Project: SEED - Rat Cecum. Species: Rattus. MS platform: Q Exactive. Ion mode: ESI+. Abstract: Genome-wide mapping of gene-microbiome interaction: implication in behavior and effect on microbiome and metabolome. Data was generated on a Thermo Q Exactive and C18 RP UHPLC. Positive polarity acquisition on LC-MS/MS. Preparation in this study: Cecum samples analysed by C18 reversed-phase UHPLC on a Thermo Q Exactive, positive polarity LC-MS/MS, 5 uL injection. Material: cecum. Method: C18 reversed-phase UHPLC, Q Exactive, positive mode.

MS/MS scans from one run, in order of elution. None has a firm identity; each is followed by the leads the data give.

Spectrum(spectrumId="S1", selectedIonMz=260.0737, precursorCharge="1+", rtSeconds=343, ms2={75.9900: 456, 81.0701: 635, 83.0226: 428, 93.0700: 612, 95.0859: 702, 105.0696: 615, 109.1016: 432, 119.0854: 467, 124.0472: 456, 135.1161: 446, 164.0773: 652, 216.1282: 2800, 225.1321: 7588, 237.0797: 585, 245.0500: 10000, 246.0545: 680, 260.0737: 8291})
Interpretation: Best ion formula, uncertain: C14H14NO2S+.

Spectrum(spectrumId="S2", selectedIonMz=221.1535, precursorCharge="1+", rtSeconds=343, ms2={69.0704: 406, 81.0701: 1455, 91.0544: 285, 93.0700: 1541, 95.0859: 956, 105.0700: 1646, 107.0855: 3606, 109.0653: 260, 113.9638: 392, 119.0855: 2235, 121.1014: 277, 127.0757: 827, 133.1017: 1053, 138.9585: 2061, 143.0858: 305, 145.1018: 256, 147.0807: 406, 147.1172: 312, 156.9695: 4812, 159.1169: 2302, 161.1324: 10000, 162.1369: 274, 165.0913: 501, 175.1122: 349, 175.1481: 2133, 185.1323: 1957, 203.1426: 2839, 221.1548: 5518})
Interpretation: C14H21O2+; most likely C14H20O2 as [M+H]+. No structure assigned.
Annotated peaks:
  69.0704 C5H9+
  81.0701 C6H9+
  93.0700 C7H9+
  95.0859 C7H11+
  105.0700 C8H9+
  107.0855 C8H11+
  119.0855 C9H11+
  127.0757 C7H11O2+
  133.1017 C10H13+
  147.0807 C10H11O+
  159.1169 C12H15+
  161.1324 C12H17+
  165.0913 C10H13O2+
  175.1481 C13H19+
  185.1323 C14H17+
  203.1426 C14H19O+
  221.1548 precursor
Chance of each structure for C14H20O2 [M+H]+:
  C=C1CCCC2(C)CC3OC(=O)CC3CC12 (0.10)
  other (0.90)

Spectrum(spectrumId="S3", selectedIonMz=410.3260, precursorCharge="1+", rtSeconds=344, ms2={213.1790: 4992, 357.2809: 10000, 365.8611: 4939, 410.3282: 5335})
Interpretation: Best ion formula, uncertain: C24H44NO4+.

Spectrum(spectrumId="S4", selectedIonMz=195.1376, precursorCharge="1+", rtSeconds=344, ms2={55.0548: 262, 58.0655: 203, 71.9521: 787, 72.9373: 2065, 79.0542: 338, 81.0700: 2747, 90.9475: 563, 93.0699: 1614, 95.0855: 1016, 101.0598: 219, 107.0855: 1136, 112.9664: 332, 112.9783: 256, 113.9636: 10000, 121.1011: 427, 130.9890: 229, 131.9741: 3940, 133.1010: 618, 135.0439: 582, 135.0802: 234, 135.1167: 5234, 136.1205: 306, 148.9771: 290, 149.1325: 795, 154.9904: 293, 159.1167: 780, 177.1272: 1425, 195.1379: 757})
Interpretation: C12H19O2+; most likely C12H18O2 as [M+H]+. No structure assigned. Much of the strong signal is not assigned to this ion.

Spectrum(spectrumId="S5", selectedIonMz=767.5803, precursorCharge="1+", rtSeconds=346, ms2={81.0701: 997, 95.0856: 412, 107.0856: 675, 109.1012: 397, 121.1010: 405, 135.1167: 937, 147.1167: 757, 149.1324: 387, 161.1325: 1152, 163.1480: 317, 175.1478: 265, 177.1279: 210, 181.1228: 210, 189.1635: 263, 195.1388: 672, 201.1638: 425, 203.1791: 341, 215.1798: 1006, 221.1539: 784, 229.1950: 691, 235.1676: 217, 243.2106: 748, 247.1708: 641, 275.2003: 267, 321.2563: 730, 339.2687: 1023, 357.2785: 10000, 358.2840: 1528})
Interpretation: [M+H]+ of C48H78O7; a weak lead is CC(CCC(=O)OC1CCC2(C)C(CCC3C2CC(O)C2(C)C(C(C)CCC(=O)O)CCC32)C1)C1CCC2C3CCC4CC(O)CCC4(C)C3CC(O)C12C or something close to it.
Annotated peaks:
  81.0701 C6H9+
  95.0856 C7H11+
  107.0856 C8H11+
  121.1010 C9H13+
  135.1167 C10H15+
  147.1167 C11H15+
  161.1325 C12H17+
  195.1388 C12H19O2+
  201.1638 C15H21+
  215.1798 C16H23+
  221.1539 C14H21O2+
  229.1950 C17H25+
  243.2106 C18H27+
  321.2563 C24H33+
  339.2687 C24H35O+
  357.2785 C24H37O2+

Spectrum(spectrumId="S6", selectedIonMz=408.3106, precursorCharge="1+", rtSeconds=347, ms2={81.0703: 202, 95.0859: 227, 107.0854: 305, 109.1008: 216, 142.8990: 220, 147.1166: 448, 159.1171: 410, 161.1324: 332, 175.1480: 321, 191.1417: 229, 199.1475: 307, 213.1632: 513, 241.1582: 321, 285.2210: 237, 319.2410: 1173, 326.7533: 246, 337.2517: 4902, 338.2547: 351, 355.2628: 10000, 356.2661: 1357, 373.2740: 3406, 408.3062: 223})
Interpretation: [M+NH4]+ of C24H38O4; probably 7alpha-hydroxy-3-oxo-5beta-cholan-24-oate, CC(CCC(=O)O)C1CCC2C3C(O)CC4CC(=O)CCC4(C)C3CCC12C or a near isomer.
Annotated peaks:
  147.1166 C11H15+
  159.1171 C12H15+
  213.1632 C16H21+
  319.2410 C24H31+
  337.2517 C24H33O+
  355.2628 C24H35O2+
  373.2740 C24H37O3+
  408.3062 precursor
Chance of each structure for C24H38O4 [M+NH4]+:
  12alpha-hydroxy-3-oxo-5beta-cholan-24-oate, CC(CCC(=O)O)C1CCC2C3CCC4CC(=O)CCC4(C)C3CC(O)C12C (0.28)
  7alpha-hydroxy-3-oxo-5beta-cholan-24-oate, CC(CCC(=O)O)C1CCC2C3C(O)CC4CC(=O)CCC4(C)C3CCC12C (0.21)
  CC(CCC(=O)O)C1CCC2C3CC(=O)C4CC(O)CCC4(C)C3CCC12C (0.03)
  other (0.48)

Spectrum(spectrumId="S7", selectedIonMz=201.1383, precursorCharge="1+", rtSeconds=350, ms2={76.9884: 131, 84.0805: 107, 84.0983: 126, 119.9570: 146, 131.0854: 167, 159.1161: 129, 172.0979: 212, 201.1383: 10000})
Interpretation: The ion is C13H17N2+.

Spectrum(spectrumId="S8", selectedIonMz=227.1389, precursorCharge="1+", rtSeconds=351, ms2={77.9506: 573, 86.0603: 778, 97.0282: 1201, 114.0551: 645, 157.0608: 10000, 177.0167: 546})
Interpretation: [M+H]+ of C11H18N2O3, probably pentobarbital, CCCC(C)C1(CC)C(=O)NC(=O)NC1=O. Likely class: Azolidines.
Annotated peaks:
  86.0603 C4H8NO+
  97.0282 C5H5O2+
  114.0551 C5H8NO2+
  157.0608 C6H9N2O3+ (*C1(CC)C(=O)NC(=O)NC1=O)
Chance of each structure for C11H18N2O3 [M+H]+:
  pentobarbital, CCCC(C)C1(CC)C(=O)NC(=O)NC1=O (0.73)
  other (0.27)

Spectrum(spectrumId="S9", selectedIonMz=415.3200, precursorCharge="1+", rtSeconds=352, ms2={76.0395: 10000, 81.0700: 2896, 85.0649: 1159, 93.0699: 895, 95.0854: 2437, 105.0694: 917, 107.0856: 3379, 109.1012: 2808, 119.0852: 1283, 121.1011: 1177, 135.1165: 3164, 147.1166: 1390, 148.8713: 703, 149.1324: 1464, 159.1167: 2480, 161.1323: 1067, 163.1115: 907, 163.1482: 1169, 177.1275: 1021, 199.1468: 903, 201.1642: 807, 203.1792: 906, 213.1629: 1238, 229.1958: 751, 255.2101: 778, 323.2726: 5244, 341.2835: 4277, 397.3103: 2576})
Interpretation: Best ion formula, uncertain: C27H43O3+.
Annotated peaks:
  81.0700 C6H9+
  85.0649 C5H9O+
  93.0699 C7H9+
  95.0854 C7H11+
  105.0694 C8H9+
  107.0856 C8H11+
  109.1012 C8H13+
  119.0852 C9H11+
  121.1011 C9H13+
  135.1165 C10H15+
  147.1166 C11H15+
  149.1324 C11H17+
  159.1167 C12H15+
  161.1323 C12H17+
  163.1115 C11H15O+
  163.1482 C12H19+
  177.1275 C12H17O+
  201.1642 C15H21+
  203.1792 C15H23+
  213.1629 C16H21+
  229.1958 C17H25+
  255.2101 C19H27+
  323.2726 C24H35+
  341.2835 C24H37O+
  397.3103 C27H41O2+

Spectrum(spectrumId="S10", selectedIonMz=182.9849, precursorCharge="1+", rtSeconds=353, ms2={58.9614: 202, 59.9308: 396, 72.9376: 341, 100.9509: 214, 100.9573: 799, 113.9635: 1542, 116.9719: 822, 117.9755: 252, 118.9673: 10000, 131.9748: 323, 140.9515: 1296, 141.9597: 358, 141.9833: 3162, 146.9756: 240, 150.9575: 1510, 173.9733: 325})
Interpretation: Reads as inorganic or metal-containing ion.

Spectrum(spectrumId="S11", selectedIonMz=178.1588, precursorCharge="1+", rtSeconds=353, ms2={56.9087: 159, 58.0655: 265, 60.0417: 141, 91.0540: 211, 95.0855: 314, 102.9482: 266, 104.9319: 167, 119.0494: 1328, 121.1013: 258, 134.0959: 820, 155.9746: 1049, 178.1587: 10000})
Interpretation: Best ion formula, uncertain: C12H20N+.

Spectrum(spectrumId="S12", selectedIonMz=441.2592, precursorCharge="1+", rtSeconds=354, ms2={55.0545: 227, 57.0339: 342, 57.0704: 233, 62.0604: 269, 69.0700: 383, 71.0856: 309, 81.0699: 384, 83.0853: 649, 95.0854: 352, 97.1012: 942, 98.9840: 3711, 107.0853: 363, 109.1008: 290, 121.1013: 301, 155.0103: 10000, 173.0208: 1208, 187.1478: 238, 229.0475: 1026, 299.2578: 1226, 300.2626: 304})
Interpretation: Tentatively the lipid LPG O-14:1 (C20H41O8P, [M+H]+).
Annotated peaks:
  83.0853 C6H11+
  97.1012 C7H13+
  98.9840 H4O4P+
  155.0103 C3H8O5P+
  173.0208 C3H10O6P+
  229.0475 C6H14O7P+
  299.2578 C18H35O3+

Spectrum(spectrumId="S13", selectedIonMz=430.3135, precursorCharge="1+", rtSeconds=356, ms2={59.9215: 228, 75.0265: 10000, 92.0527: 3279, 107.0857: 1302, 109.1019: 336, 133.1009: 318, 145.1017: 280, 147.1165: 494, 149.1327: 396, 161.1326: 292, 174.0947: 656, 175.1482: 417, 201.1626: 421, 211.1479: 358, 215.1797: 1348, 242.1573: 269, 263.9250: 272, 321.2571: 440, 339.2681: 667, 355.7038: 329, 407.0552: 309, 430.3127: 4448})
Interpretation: C27H44NOS+; most likely C27H47NO3S as [M+H-2H2O]+. No structure assigned.
Annotated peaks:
  75.0265 C3H7S+
  92.0527 C3H10NS+
  107.0857 C8H11+
  147.1165 C11H15+
  174.0947 C8H16NOS+
  175.1482 C13H19+
  215.1797 C16H23+
  321.2571 C24H33+
  339.2681 C24H35O+
  430.3127 precursor
Chance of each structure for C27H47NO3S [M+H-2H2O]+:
  CSCCNC(=O)CCC(C)C1CCC2C3C(O)CC4CC(O)CCC4(C)C3CCC12C (0.24)
  CSCCNC(=O)CCC(C)C1CCC2C3CC(O)C4CC(O)CCC4(C)C3CCC12C (in silico) (0.11)
  CSCCNC(=O)CCC(C)C1CCC2C3CCC4CC(O)CCC4(C)C3CC(O)C12C (0.04)
  other (0.61)

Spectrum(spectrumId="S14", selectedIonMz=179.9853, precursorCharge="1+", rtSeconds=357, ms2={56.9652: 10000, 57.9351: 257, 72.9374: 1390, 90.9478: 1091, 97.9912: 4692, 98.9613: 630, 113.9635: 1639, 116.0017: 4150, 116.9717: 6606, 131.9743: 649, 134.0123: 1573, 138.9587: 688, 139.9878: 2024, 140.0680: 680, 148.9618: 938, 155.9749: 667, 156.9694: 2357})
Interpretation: Reads as inorganic or metal-containing ion.

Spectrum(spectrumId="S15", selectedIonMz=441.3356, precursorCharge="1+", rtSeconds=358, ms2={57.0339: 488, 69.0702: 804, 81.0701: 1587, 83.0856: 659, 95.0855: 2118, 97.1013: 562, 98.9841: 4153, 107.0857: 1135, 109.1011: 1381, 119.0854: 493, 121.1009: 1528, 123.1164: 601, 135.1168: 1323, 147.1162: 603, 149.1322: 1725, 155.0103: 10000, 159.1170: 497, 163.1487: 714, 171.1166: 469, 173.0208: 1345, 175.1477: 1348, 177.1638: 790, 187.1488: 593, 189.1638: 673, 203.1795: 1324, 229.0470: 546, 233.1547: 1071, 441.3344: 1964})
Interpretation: The ion is C29H45O3+. A better scan would help confirm this.
